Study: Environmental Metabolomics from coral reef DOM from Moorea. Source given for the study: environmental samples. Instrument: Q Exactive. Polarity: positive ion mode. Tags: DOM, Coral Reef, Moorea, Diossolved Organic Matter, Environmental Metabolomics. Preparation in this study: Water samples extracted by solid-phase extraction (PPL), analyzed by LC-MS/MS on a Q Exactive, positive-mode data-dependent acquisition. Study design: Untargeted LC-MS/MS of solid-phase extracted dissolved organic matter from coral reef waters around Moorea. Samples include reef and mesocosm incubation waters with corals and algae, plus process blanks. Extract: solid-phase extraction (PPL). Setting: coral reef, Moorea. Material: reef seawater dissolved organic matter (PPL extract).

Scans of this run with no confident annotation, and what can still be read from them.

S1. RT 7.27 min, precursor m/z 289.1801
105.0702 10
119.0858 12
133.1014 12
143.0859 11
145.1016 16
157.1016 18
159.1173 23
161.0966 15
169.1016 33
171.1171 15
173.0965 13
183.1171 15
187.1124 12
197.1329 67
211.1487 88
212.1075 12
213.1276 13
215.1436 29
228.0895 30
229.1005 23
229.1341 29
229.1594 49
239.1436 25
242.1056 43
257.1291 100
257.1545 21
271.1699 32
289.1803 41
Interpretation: Tentative composition C18H25O3+. Confidence 0.72.
Peaks: 105.0702 C8H9+ | 119.0858 C9H11+ | 133.1014 C10H13+ | 143.0859 C11H11+ | 145.1016 C11H13+ | 157.1016 C12H13+ | 159.1173 C12H15+ | 161.0966 C11H13O+ | 169.1016 C13H13+ | 171.1171 C13H15+ | 173.0965 C12H13O+ | 183.1171 C14H15+ | 187.1124 C13H15O+ | 197.1329 C15H17+ (C3H8O3 lost) | 211.1487 C16H19+ (C2H6O3 lost) | 213.1276 C15H17O+ (C3H8O2 lost) | 215.1436 C15H19O+ (C3H6O2 lost) | 229.1594 C16H21O+ (C2H4O2 lost) | 239.1436 C17H19O+ (CH6O2 lost) | 257.1545 C17H21O2+ (CH4O lost) | 271.1699 C18H23O2+ (H2O lost) | 289.1803 C18H25O3+ (precursor)

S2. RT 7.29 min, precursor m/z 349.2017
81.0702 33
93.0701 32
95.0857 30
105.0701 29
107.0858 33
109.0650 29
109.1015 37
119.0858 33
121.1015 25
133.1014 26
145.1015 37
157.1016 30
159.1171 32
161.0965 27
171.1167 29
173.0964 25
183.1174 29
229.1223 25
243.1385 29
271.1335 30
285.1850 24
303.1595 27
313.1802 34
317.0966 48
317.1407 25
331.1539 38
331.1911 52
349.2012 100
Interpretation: C20H29O5+; most likely C20H28O5 as [M+H]+. No structure assigned. Confidence 0.83.
Peaks: 81.0702 C6H9+ | 93.0701 C7H9+ | 95.0857 C7H11+ | 105.0701 C8H9+ | 107.0858 C8H11+ | 109.0650 C7H9O+ | 109.1015 C8H13+ | 119.0858 C9H11+ | 121.1015 C9H13+ | 133.1014 C10H13+ | 145.1015 C11H13+ | 157.1016 C12H13+ | 159.1171 C12H15+ | 161.0965 C11H13O+ | 171.1167 C13H15+ | 173.0964 C12H13O+ | 183.1174 C14H15+ | 229.1223 C15H17O2+ | 243.1385 C16H19O2+ | 271.1335 C17H19O3+ (C3H10O2 lost) | 285.1850 C19H25O2+ (CH2O2 + H2O lost) | 303.1595 C18H23O4+ (C2H6O lost) | 313.1802 C20H25O3+ (2 H2O lost) | 331.1911 C20H27O4+ (H2O lost) | 349.2012 C20H29O5+ (precursor)
Chance of each structure for C20H28O5 [M+H]+: CC(C)C12C=C3C(O)CC4C5(C)CCC(OC5=O)C4(C)C3(CC1)OO2 (0.06) | Plicatilisin A, CC(C)C1C(O)C(O)C2=C3OC(=O)C4=C3C(C)(CCC4O)CCC21C (0.05) | Tricholomalide A, C=C1COC2C3C(=O)CC(C(C)C)C3(C)CC3OC(=O)CC3(C)C12O (0.05) | other (0.84)

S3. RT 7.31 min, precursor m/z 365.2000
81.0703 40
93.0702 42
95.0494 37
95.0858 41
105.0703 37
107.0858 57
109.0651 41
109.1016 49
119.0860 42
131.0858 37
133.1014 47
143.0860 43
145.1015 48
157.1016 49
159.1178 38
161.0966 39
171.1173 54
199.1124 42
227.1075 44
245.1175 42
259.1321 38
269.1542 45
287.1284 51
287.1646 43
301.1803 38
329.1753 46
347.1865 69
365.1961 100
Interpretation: Reads as calcium adduct ion (CaC16H36NO3Cl+). Confidence 0.70.

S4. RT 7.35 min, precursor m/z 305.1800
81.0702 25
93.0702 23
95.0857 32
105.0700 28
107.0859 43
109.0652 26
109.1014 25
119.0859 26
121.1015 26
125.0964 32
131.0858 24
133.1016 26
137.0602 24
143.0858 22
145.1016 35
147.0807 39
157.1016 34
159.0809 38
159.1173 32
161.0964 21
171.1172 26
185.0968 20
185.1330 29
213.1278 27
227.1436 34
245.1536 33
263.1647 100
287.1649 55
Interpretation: Low-mass fragments fit 171.1172 C13H15+, 159.1173 C12H15+, 157.1016 C12H13+, 145.1016 C11H13+, 143.0858 C11H11+, 133.1016 C10H13+, 131.0858 C10H11+, 125.0964 C8H13O+, 121.1015 C9H13+, 119.0859 C9H11+, 109.1014 C8H13+, 107.0859 C8H11+, 105.0700 C8H9+, 95.0857 C7H11+, 93.0702 C7H9+, 81.0702 C6H9+.

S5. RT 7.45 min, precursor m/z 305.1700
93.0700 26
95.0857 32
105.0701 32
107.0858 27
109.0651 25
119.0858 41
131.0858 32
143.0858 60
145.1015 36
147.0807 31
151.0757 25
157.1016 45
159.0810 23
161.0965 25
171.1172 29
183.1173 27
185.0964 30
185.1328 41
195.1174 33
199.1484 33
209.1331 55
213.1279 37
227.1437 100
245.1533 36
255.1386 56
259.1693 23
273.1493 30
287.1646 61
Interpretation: Low-mass fragments fit 171.1172 C13H15+, 157.1016 C12H13+, 145.1015 C11H13+, 143.0858 C11H11+, 131.0858 C10H11+, 119.0858 C9H11+, 109.0651 C7H9O+, 107.0858 C8H11+, 105.0701 C8H9+, 95.0857 C7H11+, 93.0700 C7H9+.

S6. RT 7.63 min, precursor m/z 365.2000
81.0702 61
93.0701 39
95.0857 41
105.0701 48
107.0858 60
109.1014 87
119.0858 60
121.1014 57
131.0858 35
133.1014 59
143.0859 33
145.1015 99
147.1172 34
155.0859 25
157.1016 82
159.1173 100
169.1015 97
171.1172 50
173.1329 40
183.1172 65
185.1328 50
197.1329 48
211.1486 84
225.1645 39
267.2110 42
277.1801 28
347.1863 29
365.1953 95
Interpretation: Reads as calcium adduct ion (CaC16H36NO3Cl+). A better scan would help confirm this. Confidence 0.69.

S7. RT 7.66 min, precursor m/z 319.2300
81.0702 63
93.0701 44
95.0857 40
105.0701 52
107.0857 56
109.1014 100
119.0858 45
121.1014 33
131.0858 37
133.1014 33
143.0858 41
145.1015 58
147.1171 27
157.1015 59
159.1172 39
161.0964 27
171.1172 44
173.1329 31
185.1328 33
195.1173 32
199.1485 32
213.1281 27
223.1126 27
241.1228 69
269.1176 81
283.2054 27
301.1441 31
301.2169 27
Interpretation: Low-mass fragments fit 119.0858 C9H11+, 109.1014 C8H13+, 107.0857 C8H11+, 105.0701 C8H9+, 95.0857 C7H11+, 93.0701 C7H9+, 81.0702 C6H9+.

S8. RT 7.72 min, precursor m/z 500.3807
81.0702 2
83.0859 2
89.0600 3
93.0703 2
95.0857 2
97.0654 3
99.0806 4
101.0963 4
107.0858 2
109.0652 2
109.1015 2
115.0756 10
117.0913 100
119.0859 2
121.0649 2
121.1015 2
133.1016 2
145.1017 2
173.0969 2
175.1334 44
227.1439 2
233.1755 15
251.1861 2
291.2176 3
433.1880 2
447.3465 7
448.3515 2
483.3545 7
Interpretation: Likely PPG (8), CC(O)COC(C)COC(C)COC(C)COC(C)COC(C)COC(C)COC(C)CO (C24H50O9, [M+NH4]+). Likely class: Organooxygen compounds. Confidence 0.75.
Peaks: 99.0806 C6H11O+ | 115.0756 C6H11O2+ | 117.0913 C6H13O2+ | 175.1334 C9H19O3+ | 233.1755 C12H25O4+ | 483.3545 C24H51O9+ (NH3 lost)
Chance of each structure for C24H50O9 [M+NH4]+: PPG (8), CC(O)COC(C)COC(C)COC(C)COC(C)COC(C)COC(C)COC(C)CO (0.75) | OCCCOCCCOCCCOCCCOCCCOCCCOCCCOCCCO (0.05) | CC(O)COC(C)COC(C)COC(C)COCC(C)OCC(C)OCC(C)OCC(C)O (0.04) | other (0.16)

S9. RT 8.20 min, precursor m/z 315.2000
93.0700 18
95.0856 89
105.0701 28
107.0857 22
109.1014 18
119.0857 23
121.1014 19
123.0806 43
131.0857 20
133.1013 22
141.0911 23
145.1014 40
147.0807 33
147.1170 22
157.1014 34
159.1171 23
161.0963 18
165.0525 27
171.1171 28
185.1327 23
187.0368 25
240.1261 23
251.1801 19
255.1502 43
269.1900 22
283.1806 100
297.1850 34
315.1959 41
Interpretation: Low-mass fragments fit 141.0911 C8H13O2+, 123.0806 C8H11O+, 121.1014 C9H13+, 109.1014 C8H13+, 107.0857 C8H11+, 105.0701 C8H9+, 95.0856 C7H11+, 93.0700 C7H9+.

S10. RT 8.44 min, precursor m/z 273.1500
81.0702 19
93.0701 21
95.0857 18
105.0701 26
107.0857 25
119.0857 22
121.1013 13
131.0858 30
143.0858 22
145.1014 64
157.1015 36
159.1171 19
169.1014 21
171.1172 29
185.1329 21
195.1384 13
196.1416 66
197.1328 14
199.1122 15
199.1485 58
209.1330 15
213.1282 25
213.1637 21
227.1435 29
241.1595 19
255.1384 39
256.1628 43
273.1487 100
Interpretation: Composition C17H21O3+; not identified further. Confidence 1.00.
Peaks: 81.0702 C6H9+ | 93.0701 C7H9+ | 95.0857 C7H11+ | 105.0701 C8H9+ | 107.0857 C8H11+ | 119.0857 C9H11+ | 121.1013 C9H13+ | 131.0858 C10H11+ | 143.0858 C11H11+ | 145.1014 C11H13+ | 157.1015 C12H13+ | 159.1171 C12H15+ | 169.1014 C13H13+ | 171.1172 C13H15+ | 185.1329 C14H17+ (C3H4O3 lost) | 197.1328 C15H17+ (C2H4O3 lost) | 199.1122 C14H15O+ (C3H6O2 lost) | 199.1485 C15H19+ (C2H2O3 lost) | 209.1330 C16H17+ (CH2O2 + H2O lost) | 213.1282 C15H17O+ (C2H4O2 lost) | 227.1435 C16H19O+ (CH2O2 lost) | 255.1384 C17H19O2+ (H2O lost) | 273.1487 C17H21O3+ (precursor)

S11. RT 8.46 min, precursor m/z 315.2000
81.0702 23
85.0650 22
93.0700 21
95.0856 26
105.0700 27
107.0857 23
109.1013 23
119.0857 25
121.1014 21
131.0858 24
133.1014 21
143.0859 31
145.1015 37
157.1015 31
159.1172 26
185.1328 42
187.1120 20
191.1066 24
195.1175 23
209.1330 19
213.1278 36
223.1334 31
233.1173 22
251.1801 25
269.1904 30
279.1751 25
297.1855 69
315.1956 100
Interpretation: Low-mass fragments fit 121.1014 C9H13+, 109.1013 C8H13+, 107.0857 C8H11+, 105.0700 C8H9+, 95.0856 C7H11+, 93.0700 C7H9+, 85.0650 C5H9O+, 81.0702 C6H9+.

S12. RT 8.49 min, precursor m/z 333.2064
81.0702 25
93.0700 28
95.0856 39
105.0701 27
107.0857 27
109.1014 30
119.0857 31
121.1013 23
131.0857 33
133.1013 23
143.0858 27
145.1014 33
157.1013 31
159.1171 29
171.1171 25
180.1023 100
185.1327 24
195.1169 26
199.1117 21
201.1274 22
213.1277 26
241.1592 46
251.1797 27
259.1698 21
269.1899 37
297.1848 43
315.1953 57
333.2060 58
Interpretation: Composition C20H29O4+; not identified further. Confidence 1.00.
Peaks: 81.0702 C6H9+ | 93.0700 C7H9+ | 95.0856 C7H11+ | 105.0701 C8H9+ | 107.0857 C8H11+ | 109.1014 C8H13+ | 119.0857 C9H11+ | 121.1013 C9H13+ | 131.0857 C10H11+ | 133.1013 C10H13+ | 143.0858 C11H11+ | 145.1014 C11H13+ | 157.1013 C12H13+ | 159.1171 C12H15+ | 171.1171 C13H15+ | 185.1327 C14H17+ | 199.1117 C14H15O+ | 201.1274 C14H17O+ | 213.1277 C15H17O+ | 241.1592 C17H21O+ (C3H8O3 lost) | 251.1797 C19H23+ (CH6O4 lost) | 259.1698 C17H23O2+ (C3H6O2 lost) | 269.1899 C19H25O+ (CH2O2 + H2O lost) | 297.1848 C20H25O2+ (2 H2O lost) | 315.1953 C20H27O3+ (H2O lost) | 333.2060 C20H29O4+ (precursor)

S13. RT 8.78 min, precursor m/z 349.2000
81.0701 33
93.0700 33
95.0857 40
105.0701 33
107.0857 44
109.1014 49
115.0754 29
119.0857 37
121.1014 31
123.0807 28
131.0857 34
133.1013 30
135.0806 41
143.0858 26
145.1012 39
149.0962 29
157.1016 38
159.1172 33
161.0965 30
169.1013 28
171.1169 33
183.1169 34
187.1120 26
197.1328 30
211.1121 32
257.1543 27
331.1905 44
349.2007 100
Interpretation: Tentative composition C20H29O5+. Confidence 0.59.
Peaks: 81.0701 C6H9+ | 93.0700 C7H9+ | 95.0857 C7H11+ | 105.0701 C8H9+ | 107.0857 C8H11+ | 109.1014 C8H13+ | 115.0754 C6H11O2+ | 119.0857 C9H11+ | 121.1014 C9H13+ | 123.0807 C8H11O+ | 131.0857 C10H11+ | 133.1013 C10H13+ | 135.0806 C9H11O+ | 143.0858 C11H11+ | 145.1012 C11H13+ | 149.0962 C10H13O+ | 157.1016 C12H13+ | 159.1172 C12H15+ | 161.0965 C11H13O+ | 169.1013 C13H13+ | 171.1169 C13H15+ | 183.1169 C14H15+ | 187.1120 C13H15O+ | 197.1328 C15H17+ | 257.1543 C17H21O2+ (C3H8O3 lost) | 331.1905 C20H27O4+ (H2O lost) | 349.2007 C20H29O5+ (precursor)

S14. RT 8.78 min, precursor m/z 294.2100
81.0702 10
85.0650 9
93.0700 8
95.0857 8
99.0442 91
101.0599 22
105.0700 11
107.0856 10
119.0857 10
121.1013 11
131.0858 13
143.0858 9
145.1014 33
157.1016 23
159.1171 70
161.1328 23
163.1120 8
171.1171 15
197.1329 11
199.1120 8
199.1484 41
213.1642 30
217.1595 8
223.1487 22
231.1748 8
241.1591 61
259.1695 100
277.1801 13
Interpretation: Low-mass fragments fit 93.0700 C7H9+, 85.0650 C5H9O+, 81.0702 C6H9+.

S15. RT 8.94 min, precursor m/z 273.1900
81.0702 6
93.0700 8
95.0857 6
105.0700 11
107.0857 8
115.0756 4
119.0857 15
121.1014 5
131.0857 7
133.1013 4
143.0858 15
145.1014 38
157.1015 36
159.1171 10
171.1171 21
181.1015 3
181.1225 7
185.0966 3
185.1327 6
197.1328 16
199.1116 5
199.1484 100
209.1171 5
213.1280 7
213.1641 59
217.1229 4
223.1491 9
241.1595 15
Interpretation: Low-mass fragments fit 95.0857 C7H11+, 81.0702 C6H9+.

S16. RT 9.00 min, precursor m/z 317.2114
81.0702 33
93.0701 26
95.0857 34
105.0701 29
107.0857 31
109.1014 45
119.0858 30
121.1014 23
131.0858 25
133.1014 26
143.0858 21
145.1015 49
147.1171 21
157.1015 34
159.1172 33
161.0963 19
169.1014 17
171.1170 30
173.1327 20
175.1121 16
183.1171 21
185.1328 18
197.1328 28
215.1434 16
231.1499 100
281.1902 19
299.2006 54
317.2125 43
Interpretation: Composition C20H29O3+; not identified further. Confidence 1.00.
Peaks: 81.0702 C6H9+ | 93.0701 C7H9+ | 95.0857 C7H11+ | 105.0701 C8H9+ | 107.0857 C8H11+ | 109.1014 C8H13+ | 119.0858 C9H11+ | 121.1014 C9H13+ | 131.0858 C10H11+ | 133.1014 C10H13+ | 143.0858 C11H11+ | 145.1015 C11H13+ | 147.1171 C11H15+ | 157.1015 C12H13+ | 159.1172 C12H15+ | 161.0963 C11H13O+ | 169.1014 C13H13+ | 171.1170 C13H15+ | 173.1327 C13H17+ | 175.1121 C12H15O+ | 183.1171 C14H15+ | 185.1328 C14H17+ | 197.1328 C15H17+ | 215.1434 C15H19O+ | 281.1902 C20H25O+ (2 H2O lost) | 299.2006 C20H27O2+ (H2O lost) | 317.2125 C20H29O3+ (precursor)

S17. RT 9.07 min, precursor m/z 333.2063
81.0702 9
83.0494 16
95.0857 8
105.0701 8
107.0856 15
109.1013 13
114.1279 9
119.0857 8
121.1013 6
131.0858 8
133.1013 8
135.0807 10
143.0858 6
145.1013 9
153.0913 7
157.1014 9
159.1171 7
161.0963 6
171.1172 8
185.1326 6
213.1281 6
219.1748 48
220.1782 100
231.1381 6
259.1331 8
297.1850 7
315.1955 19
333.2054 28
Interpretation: Composition C20H29O4+; not identified further. Confidence 1.00.
Peaks: 81.0702 C6H9+ | 83.0494 C5H7O+ | 95.0857 C7H11+ | 105.0701 C8H9+ | 107.0856 C8H11+ | 109.1013 C8H13+ | 119.0857 C9H11+ | 121.1013 C9H13+ | 131.0858 C10H11+ | 133.1013 C10H13+ | 135.0807 C9H11O+ | 143.0858 C11H11+ | 145.1013 C11H13+ | 153.0913 C9H13O2+ | 157.1014 C12H13+ | 159.1171 C12H15+ | 161.0963 C11H13O+ | 171.1172 C13H15+ | 185.1326 C14H17+ | 213.1281 C15H17O+ | 219.1748 C15H23O+ | 231.1381 C15H19O2+ | 259.1331 C16H19O3+ (C4H10O lost) | 297.1850 C20H25O2+ (2 H2O lost) | 315.1955 C20H27O3+ (H2O lost) | 333.2054 C20H29O4+ (precursor)

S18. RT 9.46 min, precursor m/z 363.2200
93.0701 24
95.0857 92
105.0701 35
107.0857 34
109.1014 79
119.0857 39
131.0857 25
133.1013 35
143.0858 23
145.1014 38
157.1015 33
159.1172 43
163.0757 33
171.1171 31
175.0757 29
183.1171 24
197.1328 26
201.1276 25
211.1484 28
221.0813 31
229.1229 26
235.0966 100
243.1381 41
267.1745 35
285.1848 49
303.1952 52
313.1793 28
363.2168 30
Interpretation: Tentative composition C21H31O5+. Confidence 0.79.
Peaks: 93.0701 C7H9+ | 95.0857 C7H11+ | 105.0701 C8H9+ | 107.0857 C8H11+ | 109.1014 C8H13+ | 119.0857 C9H11+ | 131.0857 C10H11+ | 133.1013 C10H13+ | 143.0858 C11H11+ | 145.1014 C11H13+ | 157.1015 C12H13+ | 159.1172 C12H15+ | 163.0757 C10H11O2+ | 171.1171 C13H15+ | 175.0757 C11H11O2+ | 183.1171 C14H15+ | 197.1328 C15H17+ | 201.1276 C14H17O+ | 211.1484 C16H19+ | 221.0813 C12H13O4+ | 229.1229 C15H17O2+ | 235.0966 C13H15O4+ | 243.1381 C16H19O2+ | 267.1745 C19H23O+ (C2H8O4 lost) | 285.1848 C19H25O2+ (C2H6O3 lost) | 303.1952 C19H27O3+ (C2H4O2 lost) | 313.1793 C20H25O3+ (CH6O2 lost) | 363.2168 C21H31O5+ (precursor)

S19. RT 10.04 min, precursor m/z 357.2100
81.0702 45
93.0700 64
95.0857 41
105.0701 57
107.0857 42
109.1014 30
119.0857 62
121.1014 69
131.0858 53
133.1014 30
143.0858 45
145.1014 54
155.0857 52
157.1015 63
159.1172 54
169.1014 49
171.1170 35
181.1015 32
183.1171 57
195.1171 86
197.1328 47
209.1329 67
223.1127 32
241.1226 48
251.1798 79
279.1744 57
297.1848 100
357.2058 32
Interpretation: Low-mass fragments fit 171.1170 C13H15+, 169.1014 C13H13+, 159.1172 C12H15+, 157.1015 C12H13+, 155.0857 C12H11+, 145.1014 C11H13+, 143.0858 C11H11+, 133.1014 C10H13+, 131.0858 C10H11+, 121.1014 C9H13+, 119.0857 C9H11+, 109.1014 C8H13+, 107.0857 C8H11+, 105.0701 C8H9+, 95.0857 C7H11+, 93.0700 C7H9+, 81.0702 C6H9+.
